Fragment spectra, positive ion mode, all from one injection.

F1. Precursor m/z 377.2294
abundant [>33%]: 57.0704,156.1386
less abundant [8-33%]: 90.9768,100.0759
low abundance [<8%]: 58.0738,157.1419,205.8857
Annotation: Tentative formulas, best first: C17H33N2O7+, score 0.13. Low-mass fragments fit 156.1386 C9H18NO+, 100.0759 C5H10NO+, 57.0704 C4H9+. Retention time: 8.1 min.

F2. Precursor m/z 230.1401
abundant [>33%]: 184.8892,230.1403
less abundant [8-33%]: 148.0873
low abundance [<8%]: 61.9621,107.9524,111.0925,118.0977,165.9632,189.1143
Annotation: Ion formula probably C12H16N5+. This ion alone may not settle the call. Retention time: 7.7 min.

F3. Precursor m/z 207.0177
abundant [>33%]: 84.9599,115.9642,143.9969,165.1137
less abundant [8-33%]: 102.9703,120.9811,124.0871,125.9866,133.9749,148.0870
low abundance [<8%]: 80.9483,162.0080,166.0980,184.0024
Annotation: Likely inorganic or metal-containing ion. This scan alone may not settle the call. (p = 0.78). Retention time: 7.8 min.

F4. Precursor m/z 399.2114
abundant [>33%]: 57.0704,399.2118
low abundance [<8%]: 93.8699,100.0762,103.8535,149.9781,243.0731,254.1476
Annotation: Low-mass fragments fit 100.0762 C5H10NO+, 57.0704 C4H9+. Retention time: 8.1 min.

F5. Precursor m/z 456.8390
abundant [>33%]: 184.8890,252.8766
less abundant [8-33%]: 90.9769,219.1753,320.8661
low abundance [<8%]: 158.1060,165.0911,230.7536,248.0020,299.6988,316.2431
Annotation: Likely inorganic or metal-containing ion. (p = 0.80). Retention time: 7.8 min.

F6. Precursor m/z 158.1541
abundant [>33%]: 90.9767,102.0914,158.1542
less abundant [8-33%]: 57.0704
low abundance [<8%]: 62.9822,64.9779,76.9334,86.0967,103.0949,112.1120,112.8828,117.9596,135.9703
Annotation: C9H20NO+; most likely C9H19NO as [M+H]+. No structure assigned. (p = 0.90). Retention time: 8.1 min.
Fragment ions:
158.1542 C9H20NO+ precursor
112.1120 C7H14N+ (loss of C2H6O)
102.0914 C5H12NO+ (loss of C4H8)
57.0704 C4H9+

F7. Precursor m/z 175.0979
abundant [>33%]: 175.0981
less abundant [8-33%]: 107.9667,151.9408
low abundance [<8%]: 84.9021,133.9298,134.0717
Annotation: Ion formula probably C9H11N4+. This spectrum alone may not be enough to confirm it. Retention time: 8.1 min.

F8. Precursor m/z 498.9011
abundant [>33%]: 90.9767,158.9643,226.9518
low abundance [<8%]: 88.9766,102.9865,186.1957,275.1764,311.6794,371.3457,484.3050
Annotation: Likely salt cluster ion: C7H3O10F6Na6+. (p = 0.96). Retention time: 8.0 min.

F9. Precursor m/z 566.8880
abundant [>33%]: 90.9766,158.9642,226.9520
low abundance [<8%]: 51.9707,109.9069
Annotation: Likely inorganic or metal-containing ion. (p = 0.80). Retention time: 8.2 min.

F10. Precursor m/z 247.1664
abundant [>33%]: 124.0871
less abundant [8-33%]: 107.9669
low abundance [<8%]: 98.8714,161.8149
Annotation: Ion formula C12H19N6+; adduct and structure open. This scan alone may not settle the call. (p = 0.93). Retention time: 7.7 min.
Fragment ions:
124.0871 C6H10N3+

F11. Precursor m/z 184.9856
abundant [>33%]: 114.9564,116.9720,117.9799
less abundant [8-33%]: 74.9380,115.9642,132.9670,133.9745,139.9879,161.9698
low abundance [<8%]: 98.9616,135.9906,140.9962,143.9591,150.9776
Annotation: Likely inorganic or metal-containing ion. (p = 0.80). Retention time: 8.0 min.

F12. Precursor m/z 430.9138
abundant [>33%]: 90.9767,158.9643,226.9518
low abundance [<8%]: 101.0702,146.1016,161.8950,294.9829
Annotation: Likely salt cluster ion: C6H6O12Na7+. (p = 0.84). Retention time: 7.8 min.

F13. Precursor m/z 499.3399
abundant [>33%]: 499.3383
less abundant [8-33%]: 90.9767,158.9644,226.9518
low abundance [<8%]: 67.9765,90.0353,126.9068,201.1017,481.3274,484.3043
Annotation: Ion formula C29H48NaO5+; adduct and structure open. This ion alone may not settle the call. Retention time: 7.8 min.

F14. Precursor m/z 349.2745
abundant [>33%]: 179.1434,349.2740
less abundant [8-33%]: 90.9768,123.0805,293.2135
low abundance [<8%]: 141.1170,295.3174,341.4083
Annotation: C22H37O3+; most likely C22H36O3 as [M+H]+. No structure assigned. This scan alone may not settle the call. (p = 0.89). Retention time: 7.9 min.
Candidates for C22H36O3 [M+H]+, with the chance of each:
12,15-Epoxy-13,14-dimethyleicosa-10,12,14-trienoic acid, CCCCCc1oc(C=CCCCCCCCCC(=O)O)c(C)c1C (0.45)
10-(4-octylfuran-3-yl)dec-8-enoic acid, CCCCCCCCc1cocc1CC=CCCCCCCC(=O)O (0.04)
other (0.51)
Fragment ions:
349.2740 C22H37O3+ precursor
179.1434 C12H19O+
123.0805 C8H11O+

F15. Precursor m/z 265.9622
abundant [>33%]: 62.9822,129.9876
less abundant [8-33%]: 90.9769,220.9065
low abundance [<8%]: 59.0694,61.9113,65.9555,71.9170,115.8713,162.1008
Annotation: Likely inorganic or metal-containing ion. (p = 0.80). Retention time: 8.0 min.

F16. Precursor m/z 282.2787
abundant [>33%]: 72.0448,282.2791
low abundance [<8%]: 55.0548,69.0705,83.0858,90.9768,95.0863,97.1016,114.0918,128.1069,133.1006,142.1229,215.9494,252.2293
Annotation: Tentatively the lipid FA 16:1 amide of dimethylamine (C18H35NO, [M+H]+). (p = 0.57). Retention time: 7.9 min.
Fragment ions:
282.2791 C18H36NO+ precursor
142.1229 C8H16NO+
133.1006 C10H13+
128.1069 C7H14NO+
114.0918 C6H12NO+
97.1016 C7H13+
95.0863 C7H11+
83.0858 C6H11+
72.0448 C3H6NO+
69.0705 C5H9+
55.0548 C4H7+

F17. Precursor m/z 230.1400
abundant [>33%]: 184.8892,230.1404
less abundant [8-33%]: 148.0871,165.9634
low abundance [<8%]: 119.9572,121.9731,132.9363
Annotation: Ion formula probably C12H16N5+. This ion alone may not settle the call. Retention time: 8.2 min.

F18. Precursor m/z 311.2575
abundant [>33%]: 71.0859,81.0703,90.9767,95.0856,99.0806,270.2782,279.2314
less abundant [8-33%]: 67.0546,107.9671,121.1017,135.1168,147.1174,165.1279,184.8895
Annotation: Tentatively the lipid FA 18:2;O methyl ester (C19H34O3, [M+H]+). (p = 0.55). Retention time: 7.8 min.
Fragment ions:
279.2314 C18H31O2+ (loss of CH4O)
165.1279 C11H17O+
147.1174 C11H15+
135.1168 C10H15+
121.1017 C9H13+
99.0806 C6H11O+
95.0856 C7H11+
81.0703 C6H9+
71.0859 C5H11+
67.0546 C5H7+

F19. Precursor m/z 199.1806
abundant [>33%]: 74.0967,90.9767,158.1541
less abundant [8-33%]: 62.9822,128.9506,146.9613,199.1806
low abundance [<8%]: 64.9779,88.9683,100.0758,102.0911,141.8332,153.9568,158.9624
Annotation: Ion formula probably C11H23N2O+. (p = 0.89). Retention time: 8.1 min.
Fragment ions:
199.1806 C11H23N2O+ precursor
158.1541 C9H20NO+ (loss of C2H3N)
102.0911 C5H12NO+ (loss of C6H11N)
100.0758 C5H10NO+ (loss of C6H13N)
74.0967 C4H12N+

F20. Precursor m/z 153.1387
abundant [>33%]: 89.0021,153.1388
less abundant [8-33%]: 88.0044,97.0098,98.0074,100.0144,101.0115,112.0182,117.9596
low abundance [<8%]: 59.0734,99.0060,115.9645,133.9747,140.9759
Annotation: Ion formula probably C9H17N2+. This ion alone may not settle the call. Some main peaks are unassigned, so the spectrum may be mixed. Retention time: 8.1 min.

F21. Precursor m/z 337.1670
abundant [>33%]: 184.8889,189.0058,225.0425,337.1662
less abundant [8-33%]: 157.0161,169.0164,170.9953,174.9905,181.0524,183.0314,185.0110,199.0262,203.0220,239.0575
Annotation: Likely metal adduct ion. (p = 0.88). Retention time: 7.8 min.

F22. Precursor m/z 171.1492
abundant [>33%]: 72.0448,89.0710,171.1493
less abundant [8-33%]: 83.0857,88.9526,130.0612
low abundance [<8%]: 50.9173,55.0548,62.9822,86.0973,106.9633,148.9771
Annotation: Tentatively 3-Cyclohexyl-1,1-dimethylurea, CN(C)C(=O)NC1CCCCC1 (C9H18N2O, [M+H]+). (p = 0.55). Retention time: 7.9 min.
Candidates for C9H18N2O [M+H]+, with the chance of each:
3-Cyclohexyl-1,1-dimethylurea, CN(C)C(=O)NC1CCCCC1 (0.55)
other (0.45)
Fragment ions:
171.1493 C9H19N2O+ precursor
89.0710 C3H9N2O+ (loss of C6H10)
86.0973 C5H12N+ (loss of C4H7NO)
83.0857 C6H11+ (loss of C3H8N2O)
72.0448 C3H6NO+ (loss of C6H13N)
55.0548 C4H7+

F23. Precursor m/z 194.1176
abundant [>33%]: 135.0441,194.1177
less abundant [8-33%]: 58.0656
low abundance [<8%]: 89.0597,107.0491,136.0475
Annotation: Tentatively (4-carboxyphenyl)methyl-trimethylazanium, C[N+](C)(C)Cc1ccc(C(=O)O)cc1 (C11H16NO2, [M]+). (p = 0.58). Retention time: 8.0 min.
Candidates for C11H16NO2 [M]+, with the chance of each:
(4-carboxyphenyl)methyl-trimethylazanium, C[N+](C)(C)Cc1ccc(C(=O)O)cc1 (0.58)
(3-carboxyphenyl)methyl-trimethylazanium, C[N+](C)(C)Cc1cccc(C(=O)O)c1 (0.06)
other (0.36)
Fragment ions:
194.1177 C11H16NO2+ precursor
135.0441 C8H7O2+ (loss of C3H9N)
107.0491 C7H7O+ (loss of C4H9NO)
58.0656 C3H8N+

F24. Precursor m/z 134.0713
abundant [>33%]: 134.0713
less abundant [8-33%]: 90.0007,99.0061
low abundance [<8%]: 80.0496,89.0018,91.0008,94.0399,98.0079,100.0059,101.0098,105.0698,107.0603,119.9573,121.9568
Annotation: Ion formula probably C7H8N3+. This spectrum alone may not be enough to confirm it. Retention time: 8.2 min.

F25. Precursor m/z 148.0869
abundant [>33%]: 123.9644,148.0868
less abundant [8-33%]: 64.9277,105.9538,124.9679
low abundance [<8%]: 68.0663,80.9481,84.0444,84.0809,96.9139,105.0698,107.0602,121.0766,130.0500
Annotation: Ion formula probably C8H10N3+. This scan alone may not settle the call. Retention time: 8.0 min.

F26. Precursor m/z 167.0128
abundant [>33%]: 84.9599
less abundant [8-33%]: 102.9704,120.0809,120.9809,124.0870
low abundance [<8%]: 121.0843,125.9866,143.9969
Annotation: Likely calcium adduct ion: CaC5H7N2O2+. (p = 0.86). Retention time: 8.0 min.

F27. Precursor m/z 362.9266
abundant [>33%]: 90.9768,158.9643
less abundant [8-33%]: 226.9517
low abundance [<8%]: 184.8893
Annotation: Likely salt cluster ion: C5H5O10Na6+. (p = 0.94). Retention time: 8.1 min.

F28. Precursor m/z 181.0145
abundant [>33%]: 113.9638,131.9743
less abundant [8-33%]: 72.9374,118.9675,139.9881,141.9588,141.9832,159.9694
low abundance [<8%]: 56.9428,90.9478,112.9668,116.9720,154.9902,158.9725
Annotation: Likely inorganic or metal-containing ion. (p = 0.80). Retention time: 7.8 min.

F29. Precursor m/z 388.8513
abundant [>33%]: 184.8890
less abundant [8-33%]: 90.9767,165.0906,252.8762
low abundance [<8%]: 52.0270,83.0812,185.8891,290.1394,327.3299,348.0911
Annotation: Likely inorganic or metal-containing ion. (p = 0.80). Retention time: 7.9 min.
